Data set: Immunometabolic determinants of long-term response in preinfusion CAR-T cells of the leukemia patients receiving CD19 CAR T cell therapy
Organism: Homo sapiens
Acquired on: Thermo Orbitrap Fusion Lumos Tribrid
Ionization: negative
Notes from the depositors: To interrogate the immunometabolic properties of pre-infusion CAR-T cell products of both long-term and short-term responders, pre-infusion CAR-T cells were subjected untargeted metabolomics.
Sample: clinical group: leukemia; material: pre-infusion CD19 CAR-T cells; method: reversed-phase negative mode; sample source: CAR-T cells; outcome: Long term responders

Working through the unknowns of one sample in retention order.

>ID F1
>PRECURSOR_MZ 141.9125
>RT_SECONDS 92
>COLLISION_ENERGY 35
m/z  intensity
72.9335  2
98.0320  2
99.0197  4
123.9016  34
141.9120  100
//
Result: Reads as inorganic or metal-containing ion. (p = 0.65)

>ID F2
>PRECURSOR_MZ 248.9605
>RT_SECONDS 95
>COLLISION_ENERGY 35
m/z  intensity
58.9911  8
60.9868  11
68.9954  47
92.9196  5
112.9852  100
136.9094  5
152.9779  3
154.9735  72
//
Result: Reads as inorganic or metal-containing ion. (p = 0.80)

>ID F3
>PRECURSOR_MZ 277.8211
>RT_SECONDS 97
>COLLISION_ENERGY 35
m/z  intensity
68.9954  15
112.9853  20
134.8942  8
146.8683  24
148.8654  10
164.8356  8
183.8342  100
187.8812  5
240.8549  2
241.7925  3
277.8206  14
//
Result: Reads as inorganic or metal-containing ion. (p = 0.80)

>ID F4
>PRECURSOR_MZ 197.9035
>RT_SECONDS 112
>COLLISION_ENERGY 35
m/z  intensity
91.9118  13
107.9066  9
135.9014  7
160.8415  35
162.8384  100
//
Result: Reads as inorganic or metal-containing ion. (p = 0.80) The spectrum may be mixed.

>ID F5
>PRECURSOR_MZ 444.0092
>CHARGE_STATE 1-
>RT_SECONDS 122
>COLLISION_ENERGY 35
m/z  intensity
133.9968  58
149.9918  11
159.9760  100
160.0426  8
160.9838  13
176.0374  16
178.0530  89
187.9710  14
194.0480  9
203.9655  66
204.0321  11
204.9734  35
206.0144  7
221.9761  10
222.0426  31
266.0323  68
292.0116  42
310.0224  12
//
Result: Tentative formulas, best first: C14H11N3O12P-, score 0.56. Top candidate: [M-H]- of C14H12N3O12P. Assuming C14H11N3O12P-: peaks explained: 310.0224 C11H9N3O6P-, 292.0116 C11H7N3O5P-, 266.0323 C10H9N3O4P-, 204.9734 C4HN2O8-, 160.9838 C3HN2O6-.

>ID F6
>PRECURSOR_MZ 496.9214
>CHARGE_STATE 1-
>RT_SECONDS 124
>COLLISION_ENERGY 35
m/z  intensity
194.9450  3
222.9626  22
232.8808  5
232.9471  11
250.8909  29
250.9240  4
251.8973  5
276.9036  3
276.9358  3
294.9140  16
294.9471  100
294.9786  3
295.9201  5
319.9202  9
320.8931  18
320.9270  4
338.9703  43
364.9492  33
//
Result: Reads as inorganic or metal-containing ion. (p = 0.80)

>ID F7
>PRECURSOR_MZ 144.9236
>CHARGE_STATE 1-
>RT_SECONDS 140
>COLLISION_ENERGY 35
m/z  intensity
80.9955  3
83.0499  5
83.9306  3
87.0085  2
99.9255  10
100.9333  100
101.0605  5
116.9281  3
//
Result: Reads as inorganic or metal-containing ion. (p = 0.80)

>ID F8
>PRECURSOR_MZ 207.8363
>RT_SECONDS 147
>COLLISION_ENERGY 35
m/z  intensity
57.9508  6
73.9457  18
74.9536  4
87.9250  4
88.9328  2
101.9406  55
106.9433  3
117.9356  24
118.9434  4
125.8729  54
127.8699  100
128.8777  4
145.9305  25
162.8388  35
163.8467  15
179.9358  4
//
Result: Reads as inorganic or metal-containing ion. (p = 0.80) The spectrum may be mixed.
